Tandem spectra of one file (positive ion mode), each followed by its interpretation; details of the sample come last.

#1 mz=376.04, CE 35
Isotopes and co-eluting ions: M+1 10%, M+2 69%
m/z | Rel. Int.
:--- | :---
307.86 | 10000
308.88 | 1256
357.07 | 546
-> Ion formula C15H17Cl3N3O2+; adduct and structure open. A better scan would help confirm this. RT 427 s.

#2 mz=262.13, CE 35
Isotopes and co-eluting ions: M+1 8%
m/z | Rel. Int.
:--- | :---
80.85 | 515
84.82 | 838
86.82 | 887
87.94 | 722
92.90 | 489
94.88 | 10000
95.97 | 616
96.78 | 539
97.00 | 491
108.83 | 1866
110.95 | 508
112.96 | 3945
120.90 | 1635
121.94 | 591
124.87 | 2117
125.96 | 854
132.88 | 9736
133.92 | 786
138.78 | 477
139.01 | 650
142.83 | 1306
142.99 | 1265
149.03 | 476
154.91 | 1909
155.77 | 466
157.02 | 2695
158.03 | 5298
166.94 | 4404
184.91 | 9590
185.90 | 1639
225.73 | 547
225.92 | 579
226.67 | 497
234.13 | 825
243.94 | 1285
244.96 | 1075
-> Ion formula probably C11H20NO6+. This spectrum alone may not be enough to confirm it. RT 370 s.

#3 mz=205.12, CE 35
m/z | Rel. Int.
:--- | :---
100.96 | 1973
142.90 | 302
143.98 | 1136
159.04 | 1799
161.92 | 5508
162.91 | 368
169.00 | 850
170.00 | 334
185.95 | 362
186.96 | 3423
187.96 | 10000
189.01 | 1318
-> Ion formula probably C8H17N2O4+. This spectrum alone may not be enough to confirm it. RT 431 s.

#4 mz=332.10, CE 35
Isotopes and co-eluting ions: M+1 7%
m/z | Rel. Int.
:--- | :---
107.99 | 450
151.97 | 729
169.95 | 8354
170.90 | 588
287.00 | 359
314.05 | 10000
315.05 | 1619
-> Ion formula probably C11H19NNaO9+. This spectrum alone may not be enough to confirm it. RT 735 s.

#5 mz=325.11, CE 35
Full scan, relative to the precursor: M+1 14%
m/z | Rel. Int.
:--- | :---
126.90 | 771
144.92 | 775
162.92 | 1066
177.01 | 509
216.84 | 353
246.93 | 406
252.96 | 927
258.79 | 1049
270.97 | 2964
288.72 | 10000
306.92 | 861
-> Ion formula probably C12H21O10+. This spectrum alone may not be enough to confirm it. RT 372 s.

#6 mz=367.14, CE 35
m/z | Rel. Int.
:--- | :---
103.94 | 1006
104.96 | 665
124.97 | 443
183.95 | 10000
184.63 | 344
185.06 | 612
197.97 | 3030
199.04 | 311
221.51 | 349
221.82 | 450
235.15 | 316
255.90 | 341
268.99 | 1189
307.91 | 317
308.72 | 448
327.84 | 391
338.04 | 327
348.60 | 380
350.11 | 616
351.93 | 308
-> Ion formula probably C18H23O8+. This spectrum alone may not be enough to confirm it. RT 350 s.

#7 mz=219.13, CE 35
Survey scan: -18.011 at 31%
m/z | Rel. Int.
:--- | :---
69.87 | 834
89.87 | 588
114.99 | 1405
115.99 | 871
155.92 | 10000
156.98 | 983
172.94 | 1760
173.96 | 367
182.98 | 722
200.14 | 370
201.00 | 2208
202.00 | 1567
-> Ion formula probably C9H19N2O4+. This spectrum alone may not be enough to confirm it. RT 430 s.

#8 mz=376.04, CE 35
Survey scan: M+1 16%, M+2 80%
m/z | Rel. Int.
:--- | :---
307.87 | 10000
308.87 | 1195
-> Ion formula C15H17Cl3N3O2+; adduct and structure open. A better scan would help confirm this. RT 595 s.

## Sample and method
Study organism: Lotus japonicus
Acquired on: LTQ-FT (Thermo Fisher Scientific)
Run details: tissue: stem; ecotype: MG-20; organism: Lotus japonicus
Dataset: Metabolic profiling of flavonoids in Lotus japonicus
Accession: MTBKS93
